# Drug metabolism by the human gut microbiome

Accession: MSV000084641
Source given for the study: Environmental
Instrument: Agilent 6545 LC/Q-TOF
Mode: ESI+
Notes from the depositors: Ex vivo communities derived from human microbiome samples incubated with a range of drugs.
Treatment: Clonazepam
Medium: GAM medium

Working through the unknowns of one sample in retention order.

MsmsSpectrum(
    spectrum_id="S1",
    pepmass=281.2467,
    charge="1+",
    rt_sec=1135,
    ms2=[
    (109.0999, 100.0, "C8H13+"),
    (105.0683, 66.4, "C8H9+"),
    (121.0984, 32.9),
    (199.0972, 27.9),
    (181.0727, 22.0),
    (125.0932, 21.2),
    (223.1215, 20.2),
    (137.0949, 18.2, "C9H13O+"),
    (200.1169, 18.0),
    (108.0918, 12.6)
]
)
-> Ion C18H33O2+, likely [M+H]+ of C18H32O2; structure open. A better scan would help confirm this.

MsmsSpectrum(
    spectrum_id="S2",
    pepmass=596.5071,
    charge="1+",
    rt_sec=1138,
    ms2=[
    (133.0846, 100.0),
    (117.0889, 16.2),
    (177.1104, 14.2),
    (111.1153, 12.6, "C8H15+"),
    (113.1328, 10.5, "C8H17+"),
    (103.0742, 10.4, "C5H11O2+"),
    (213.1037, 8.9),
    (395.2576, 8.2),
    (127.1469, 7.7, "C9H19+"),
    (161.1192, 7.3)
]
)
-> Best ion formula, uncertain: C32H70NO8+.
Candidates for C32H66O8 [M+NH4]+, with the chance of each: CCCCCCCCCCCCCCCCCCOCCOCCOCCOCCOCCOCCOCCO, p=20% | not listed, p=80%

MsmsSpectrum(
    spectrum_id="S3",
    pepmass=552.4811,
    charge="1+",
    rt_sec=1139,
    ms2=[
    (133.0840, 100.0),
    (125.1326, 11.5, "C9H17+"),
    (151.0952, 10.1, "C6H15O4+"),
    (117.0894, 9.8, "C6H13O2+"),
    (101.0590, 8.8, "C5H9O2+"),
    (249.1468, 7.7),
    (177.1092, 7.1),
    (274.1439, 6.8),
    (246.1411, 6.5),
    (112.0946, 6.3)
]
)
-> Best ion formula, uncertain: C30H66NO7+.
Candidates for C30H62O7 [M+NH4]+, with the chance of each: CCCCCCCCCCCCCCCCCCOCCOCCOCCOCCOCCOCCO, p=38% | not listed, p=62%

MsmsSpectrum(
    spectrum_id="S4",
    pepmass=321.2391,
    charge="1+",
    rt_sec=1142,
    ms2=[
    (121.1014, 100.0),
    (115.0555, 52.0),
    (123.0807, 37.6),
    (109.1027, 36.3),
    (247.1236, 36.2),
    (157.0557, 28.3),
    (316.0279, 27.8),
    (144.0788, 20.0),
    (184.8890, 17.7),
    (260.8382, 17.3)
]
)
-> Ion formula C18H34NaO3+; adduct and structure open. This ion alone may not settle the call.

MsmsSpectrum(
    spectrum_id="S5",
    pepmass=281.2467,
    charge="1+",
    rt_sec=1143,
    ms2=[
    (109.1005, 100.0, "C8H13+"),
    (105.0681, 66.8, "C8H9+"),
    (119.0841, 50.3, "C9H11+"),
    (121.0988, 45.8),
    (107.0832, 36.0),
    (127.0767, 12.5),
    (133.0992, 11.5, "C10H13+"),
    (109.0641, 11.4, "C7H9O+"),
    (146.0766, 9.3),
    (134.1112, 6.6)
]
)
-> Ion C18H33O2+, likely [M+H]+ of C18H32O2; structure open.

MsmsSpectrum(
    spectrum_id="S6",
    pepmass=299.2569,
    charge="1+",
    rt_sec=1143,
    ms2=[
    (105.0685, 100.0, "C8H9+"),
    (109.1005, 93.9, "C8H13+"),
    (119.0869, 51.4),
    (107.0842, 34.7, "C8H11+"),
    (117.0691, 20.7, "C9H9+"),
    (123.1172, 19.0, "C9H15+"),
    (132.0391, 16.9),
    (109.0623, 13.5),
    (133.1001, 13.2, "C10H13+"),
    (209.0573, 12.1)
]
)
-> Ion formula C18H35O3+; adduct and structure open. A better scan would help confirm this.

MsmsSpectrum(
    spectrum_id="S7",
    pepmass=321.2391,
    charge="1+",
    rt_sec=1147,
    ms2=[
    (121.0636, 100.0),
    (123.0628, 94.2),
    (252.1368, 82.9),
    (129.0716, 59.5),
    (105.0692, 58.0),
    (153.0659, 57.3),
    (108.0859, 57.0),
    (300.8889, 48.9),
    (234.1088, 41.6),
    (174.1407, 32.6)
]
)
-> Best ion formula, uncertain: C18H34NaO3+. This ion alone may not settle the call. Much of the strong signal is not assigned to this ion.

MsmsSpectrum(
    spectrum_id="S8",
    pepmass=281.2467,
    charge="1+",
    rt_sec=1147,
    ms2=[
    (109.0995, 100.0, "C8H13+"),
    (105.0696, 73.4, "C8H9+"),
    (107.0855, 41.6, "C8H11+"),
    (147.1158, 29.7, "C11H15+"),
    (119.0847, 19.6, "C9H11+"),
    (208.0558, 16.8),
    (130.0642, 11.0),
    (111.0765, 10.7),
    (120.0907, 10.0),
    (133.1004, 9.5, "C10H13+")
]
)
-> Ion C18H33O2+, likely [M+H]+ of C18H32O2; structure open.

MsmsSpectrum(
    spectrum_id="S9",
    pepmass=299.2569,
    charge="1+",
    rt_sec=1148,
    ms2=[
    (109.1006, 100.0, "C8H13+"),
    (105.0682, 51.4, "C8H9+"),
    (109.0637, 28.1, "C7H9O+"),
    (107.0855, 26.1, "C8H11+"),
    (121.0980, 23.4),
    (167.0861, 21.3),
    (111.0790, 14.0, "C7H11O+"),
    (110.1003, 13.9),
    (102.9675, 12.9),
    (284.1125, 12.3)
]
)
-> Ion formula C18H35O3+; adduct and structure open. A better scan would help confirm this.

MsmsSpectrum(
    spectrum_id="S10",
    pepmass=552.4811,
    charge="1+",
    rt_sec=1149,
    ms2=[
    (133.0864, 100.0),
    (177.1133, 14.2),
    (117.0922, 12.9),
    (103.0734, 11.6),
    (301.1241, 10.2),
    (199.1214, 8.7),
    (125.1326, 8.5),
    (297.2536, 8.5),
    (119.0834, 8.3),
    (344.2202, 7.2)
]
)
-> By mass alone: 125.1326 C9H17+. No confident formula. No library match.

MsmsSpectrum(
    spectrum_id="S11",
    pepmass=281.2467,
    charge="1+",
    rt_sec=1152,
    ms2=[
    (105.0685, 100.0, "C8H9+"),
    (109.1002, 42.0, "C8H13+"),
    (133.0989, 30.0),
    (107.0847, 22.0, "C8H11+"),
    (119.0856, 15.9, "C9H11+"),
    (123.1173, 13.5, "C9H15+"),
    (137.0952, 8.9, "C9H13O+"),
    (161.1299, 7.9),
    (118.0621, 7.9),
    (111.0786, 6.3, "C7H11O+")
]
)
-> Ion C18H33O2+, likely [M+H]+ of C18H32O2; structure open.

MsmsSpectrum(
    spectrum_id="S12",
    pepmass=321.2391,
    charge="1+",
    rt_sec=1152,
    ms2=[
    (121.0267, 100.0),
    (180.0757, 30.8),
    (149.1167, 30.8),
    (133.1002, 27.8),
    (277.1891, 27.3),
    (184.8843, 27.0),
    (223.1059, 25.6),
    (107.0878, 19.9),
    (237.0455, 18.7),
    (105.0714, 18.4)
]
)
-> Ion formula C18H34NaO3+; adduct and structure open. This ion alone may not settle the call.

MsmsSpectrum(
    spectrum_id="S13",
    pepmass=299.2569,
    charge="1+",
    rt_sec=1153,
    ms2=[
    (105.0689, 100.0, "C8H9+"),
    (109.0979, 85.3),
    (119.0858, 63.5, "C9H11+"),
    (107.0862, 34.4, "C8H11+"),
    (133.1086, 29.4),
    (161.1327, 20.0, "C12H17+"),
    (129.0699, 18.3),
    (201.0357, 16.8),
    (122.0697, 16.7),
    (189.1663, 16.3)
]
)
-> Best ion formula, uncertain: C18H35O3+.

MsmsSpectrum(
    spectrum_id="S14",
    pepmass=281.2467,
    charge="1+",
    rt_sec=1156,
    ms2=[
    (105.0689, 100.0, "C8H9+"),
    (109.1003, 95.9, "C8H13+"),
    (119.0841, 77.3, "C9H11+"),
    (107.0839, 35.5, "C8H11+"),
    (103.0518, 23.8),
    (165.0728, 20.4),
    (169.0712, 18.2),
    (147.1146, 16.4),
    (223.1167, 16.3),
    (167.0552, 16.1)
]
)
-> Best ion formula, uncertain: C18H33O2+. A better scan would help confirm this.

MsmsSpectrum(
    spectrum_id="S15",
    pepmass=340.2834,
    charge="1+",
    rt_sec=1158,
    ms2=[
    (280.2618, 100.0, "C18H34NO+ (C2H4O2 lost)"),
    (142.1578, 42.5, "C9H20N+"),
    (109.1002, 37.4, "C8H13+"),
    (137.0959, 34.5, "C9H13O+"),
    (322.2135, 24.1),
    (112.0201, 20.4),
    (182.1870, 17.9),
    (196.1675, 16.9, "C12H22NO+"),
    (168.1741, 16.1, "C11H22N+"),
    (119.0832, 14.2)
]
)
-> Best ion formula, uncertain: C20H38NO3+.

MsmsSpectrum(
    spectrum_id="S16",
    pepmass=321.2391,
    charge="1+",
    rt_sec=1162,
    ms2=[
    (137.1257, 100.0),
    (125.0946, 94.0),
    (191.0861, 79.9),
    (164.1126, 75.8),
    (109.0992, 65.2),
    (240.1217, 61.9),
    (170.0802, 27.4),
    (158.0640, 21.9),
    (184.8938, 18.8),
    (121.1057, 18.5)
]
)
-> Ion formula C18H34NaO3+; adduct and structure open. This ion alone may not settle the call. Much of the strong signal is not assigned to this ion.

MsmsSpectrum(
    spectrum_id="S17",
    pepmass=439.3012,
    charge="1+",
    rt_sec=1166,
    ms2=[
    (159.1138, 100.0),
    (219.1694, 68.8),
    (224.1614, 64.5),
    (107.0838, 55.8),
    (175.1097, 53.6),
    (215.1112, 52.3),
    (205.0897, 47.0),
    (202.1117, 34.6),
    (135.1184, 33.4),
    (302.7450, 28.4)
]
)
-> No confident formula. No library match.

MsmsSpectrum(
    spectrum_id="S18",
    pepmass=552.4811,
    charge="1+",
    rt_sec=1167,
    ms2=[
    (133.0850, 100.0),
    (117.0920, 12.3, "C6H13O2+"),
    (119.0817, 11.6),
    (111.1150, 11.2, "C8H15+"),
    (184.8894, 9.5),
    (127.1445, 8.0),
    (113.1305, 7.7),
    (301.1364, 7.6),
    (309.2711, 6.6),
    (287.0992, 6.4)
]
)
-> Best ion formula, uncertain: C30H66NO7+.
Candidates for C30H62O7 [M+NH4]+, with the chance of each: CCCCCCCCCCCCCCCCCCOCCOCCOCCOCCOCCOCCO, p=38% | not listed, p=62%

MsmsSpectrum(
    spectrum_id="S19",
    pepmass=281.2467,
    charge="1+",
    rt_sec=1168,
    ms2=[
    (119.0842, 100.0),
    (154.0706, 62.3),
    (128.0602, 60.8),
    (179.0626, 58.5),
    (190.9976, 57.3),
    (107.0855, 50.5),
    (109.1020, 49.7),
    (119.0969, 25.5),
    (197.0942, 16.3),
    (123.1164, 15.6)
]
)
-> Ion C18H33O2+, likely [M+H]+ of C18H32O2; structure open. Much of the strong signal is not assigned to this ion.

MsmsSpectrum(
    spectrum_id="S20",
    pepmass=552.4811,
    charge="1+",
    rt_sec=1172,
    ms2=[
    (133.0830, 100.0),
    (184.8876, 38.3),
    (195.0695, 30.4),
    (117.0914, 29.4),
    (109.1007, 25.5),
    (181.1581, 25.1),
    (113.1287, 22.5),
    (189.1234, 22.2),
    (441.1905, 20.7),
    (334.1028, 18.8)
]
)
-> By mass alone: 117.0914 C6H13O2+, 109.1007 C8H13+. No confident formula. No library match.

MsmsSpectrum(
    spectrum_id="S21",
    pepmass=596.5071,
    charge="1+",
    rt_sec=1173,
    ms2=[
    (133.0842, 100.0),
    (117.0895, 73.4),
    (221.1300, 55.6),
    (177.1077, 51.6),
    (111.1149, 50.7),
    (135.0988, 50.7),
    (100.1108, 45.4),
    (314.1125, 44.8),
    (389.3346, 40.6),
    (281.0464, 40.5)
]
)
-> By mass alone: 100.1108 C6H14N+. No confident formula. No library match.

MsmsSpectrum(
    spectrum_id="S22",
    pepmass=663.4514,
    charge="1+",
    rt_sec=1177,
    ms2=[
    (495.2635, 100.0, "C30H40O4P+"),
    (439.2009, 58.4, "C26H32O4P+"),
    (551.3243, 27.8, "C34H48O4P+"),
    (383.1385, 11.5, "C22H24O4P+"),
    (496.2622, 8.1),
    (343.2215, 5.9),
    (663.4577, 4.5, "C42H64O4P+ precursor"),
    (327.0764, 4.3)
]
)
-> Likely Tris(2,4-di-tert-butylphenyl)phosphate, CC(C)(C)c1ccc(OP(=O)(Oc2ccc(C(C)(C)C)cc2C(C)(C)C)Oc2ccc(C(C)(C)C)cc2C(C)(C)C)c(C(C)(C)C)c1 or a close isomer (C42H63O4P, [M+H]+).
Candidates for C42H63O4P [M+H]+, with the chance of each: Tris(2,4-di-tert-butylphenyl)phosphate, CC(C)(C)c1ccc(OP(=O)(Oc2ccc(C(C)(C)C)cc2C(C)(C)C)Oc2ccc(C(C)(C)C)cc2C(C)(C)C)c(C(C)(C)C)c1, p=42% | tris(3,5-ditert-butylphenyl) phosphate, CC(C)(C)c1cc(OP(=O)(Oc2cc(C(C)(C)C)cc(C(C)(C)C)c2)Oc2cc(C(C)(C)C)cc(C(C)(C)C)c2)cc(C(C)(C)C)c1, p=3% | not listed, p=55%

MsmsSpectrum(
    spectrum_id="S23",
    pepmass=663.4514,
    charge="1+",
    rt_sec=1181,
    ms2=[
    (495.2639, 100.0, "C30H40O4P+"),
    (439.2028, 47.9, "C26H32O4P+"),
    (551.3243, 19.2, "C34H48O4P+"),
    (383.1411, 12.9, "C22H24O4P+"),
    (496.2625, 7.2),
    (327.0765, 4.5),
    (607.3862, 3.3)
]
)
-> Likely Tris(2,4-di-tert-butylphenyl)phosphate, CC(C)(C)c1ccc(OP(=O)(Oc2ccc(C(C)(C)C)cc2C(C)(C)C)Oc2ccc(C(C)(C)C)cc2C(C)(C)C)c(C(C)(C)C)c1 or a close isomer (C42H63O4P, [M+H]+). Class: Organic phosphoric acids and derivatives.
Candidates for C42H63O4P [M+H]+, with the chance of each: Tris(2,4-di-tert-butylphenyl)phosphate, CC(C)(C)c1ccc(OP(=O)(Oc2ccc(C(C)(C)C)cc2C(C)(C)C)Oc2ccc(C(C)(C)C)cc2C(C)(C)C)c(C(C)(C)C)c1, p=43% | tris(3,5-ditert-butylphenyl) phosphate, CC(C)(C)c1cc(OP(=O)(Oc2cc(C(C)(C)C)cc(C(C)(C)C)c2)Oc2cc(C(C)(C)C)cc(C(C)(C)C)c2)cc(C(C)(C)C)c1, p=3% | not listed, p=54%

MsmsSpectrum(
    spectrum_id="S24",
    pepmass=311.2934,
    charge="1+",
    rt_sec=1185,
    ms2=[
    (109.1002, 100.0, "C8H13+"),
    (107.0852, 28.4, "C8H11+"),
    (123.1162, 23.2, "C9H15+"),
    (121.0989, 16.2),
    (107.0573, 7.1),
    (113.0927, 5.9),
    (125.0972, 5.1),
    (137.1315, 5.0, "C10H17+"),
    (197.0857, 4.8),
    (120.0449, 3.9)
]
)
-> Ion C20H39O2+, likely [M+H]+ of C20H38O2; structure open.

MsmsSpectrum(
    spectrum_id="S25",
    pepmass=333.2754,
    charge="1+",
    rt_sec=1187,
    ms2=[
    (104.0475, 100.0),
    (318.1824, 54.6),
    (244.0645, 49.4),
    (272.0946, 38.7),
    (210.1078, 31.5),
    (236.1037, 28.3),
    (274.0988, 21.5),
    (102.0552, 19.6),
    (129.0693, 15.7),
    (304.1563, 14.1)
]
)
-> Ion formula C20H38NaO2+; adduct and structure open. This ion alone may not settle the call. Much of the strong signal is not assigned to this ion.

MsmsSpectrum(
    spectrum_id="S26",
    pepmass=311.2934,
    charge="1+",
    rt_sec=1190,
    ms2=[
    (109.1007, 100.0, "C8H13+"),
    (123.1156, 18.8, "C9H15+"),
    (107.0855, 17.7, "C8H11+"),
    (121.1017, 15.0, "C9H13+"),
    (105.0699, 13.0, "C8H9+"),
    (111.1157, 11.2, "C8H15+"),
    (210.0899, 4.5),
    (123.0780, 3.9),
    (135.1145, 3.3),
    (119.0855, 3.2)
]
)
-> Ion C20H39O2+, likely [M+H]+ of C20H38O2; structure open.
Candidates for C20H38O2 [M+H]+, with the chance of each: 13E-Octadecenyl acetate, CCCCC=CCCCCCCCCCCCCOC(C)=O, p=13% | [(Z)-octadec-14-enyl] acetate, CCCC=CCCCCCCCCCCCCCOC(C)=O, p=3% | not listed, p=84%

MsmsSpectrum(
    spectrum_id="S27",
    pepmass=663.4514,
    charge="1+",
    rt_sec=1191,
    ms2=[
    (495.2632, 100.0, "C30H40O4P+"),
    (439.2013, 49.7, "C26H32O4P+"),
    (551.3289, 18.5, "C34H48O4P+"),
    (383.1374, 12.9, "C22H24O4P+"),
    (496.2616, 5.9),
    (663.4591, 5.6)
]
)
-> Likely Tris(2,4-di-tert-butylphenyl)phosphate, CC(C)(C)c1ccc(OP(=O)(Oc2ccc(C(C)(C)C)cc2C(C)(C)C)Oc2ccc(C(C)(C)C)cc2C(C)(C)C)c(C(C)(C)C)c1 or a close isomer (C42H63O4P, [M+H]+).
Candidates for C42H63O4P [M+H]+, with the chance of each: Tris(2,4-di-tert-butylphenyl)phosphate, CC(C)(C)c1ccc(OP(=O)(Oc2ccc(C(C)(C)C)cc2C(C)(C)C)Oc2ccc(C(C)(C)C)cc2C(C)(C)C)c(C(C)(C)C)c1, p=43% | tris(3,5-ditert-butylphenyl) phosphate, CC(C)(C)c1cc(OP(=O)(Oc2cc(C(C)(C)C)cc(C(C)(C)C)c2)Oc2cc(C(C)(C)C)cc(C(C)(C)C)c2)cc(C(C)(C)C)c1, p=3% | not listed, p=54%

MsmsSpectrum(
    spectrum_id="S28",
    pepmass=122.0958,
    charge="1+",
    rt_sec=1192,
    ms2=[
    (106.0638, 100.0, "C7H8N+ (CH4 lost)"),
    (107.0698, 42.9),
    (120.0803, 20.9),
    (122.0928, 14.6),
    (118.0626, 4.7)
]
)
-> Tentatively N,N-Dimethylaniline, CN(C)c1ccccc1 or a related isomer (C8H11N, [M+H]+).
Candidates for C8H11N [M+H]+, with the chance of each: N,N-Dimethylaniline, CN(C)c1ccccc1, p=29% | 2,4,6-Trimethylpyridine, Cc1cc(C)nc(C)c1, p=5% | not listed, p=66%

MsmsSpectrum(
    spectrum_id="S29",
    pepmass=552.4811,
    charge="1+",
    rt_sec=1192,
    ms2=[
    (133.0846, 100.0),
    (283.1717, 29.1, "C12H27O7+"),
    (202.1569, 27.4, "C14H20N+"),
    (184.8880, 23.0),
    (182.0996, 21.0),
    (161.1325, 18.9, "C12H17+"),
    (195.1245, 15.9),
    (360.1134, 14.6),
    (190.0826, 12.5),
    (298.2758, 12.3)
]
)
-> Best ion formula, uncertain: C30H66NO7+.

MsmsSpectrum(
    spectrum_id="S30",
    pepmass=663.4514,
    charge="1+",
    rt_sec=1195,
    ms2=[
    (495.2633, 100.0, "C30H40O4P+"),
    (439.2012, 45.8, "C26H32O4P+"),
    (551.3233, 23.8, "C34H48O4P+"),
    (383.1377, 14.0, "C22H24O4P+"),
    (496.2668, 7.1),
    (327.0771, 5.7),
    (663.4561, 4.3, "C42H64O4P+ precursor"),
    (552.3279, 4.2),
    (607.3826, 3.5)
]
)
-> Likely Tris(2,4-di-tert-butylphenyl)phosphate, CC(C)(C)c1ccc(OP(=O)(Oc2ccc(C(C)(C)C)cc2C(C)(C)C)Oc2ccc(C(C)(C)C)cc2C(C)(C)C)c(C(C)(C)C)c1 or a close isomer (C42H63O4P, [M+H]+).
Candidates for C42H63O4P [M+H]+, with the chance of each: Tris(2,4-di-tert-butylphenyl)phosphate, CC(C)(C)c1ccc(OP(=O)(Oc2ccc(C(C)(C)C)cc2C(C)(C)C)Oc2ccc(C(C)(C)C)cc2C(C)(C)C)c(C(C)(C)C)c1, p=43% | tris(3,5-ditert-butylphenyl) phosphate, CC(C)(C)c1cc(OP(=O)(Oc2cc(C(C)(C)C)cc(C(C)(C)C)c2)Oc2cc(C(C)(C)C)cc(C(C)(C)C)c2)cc(C(C)(C)C)c1, p=3% | not listed, p=54%
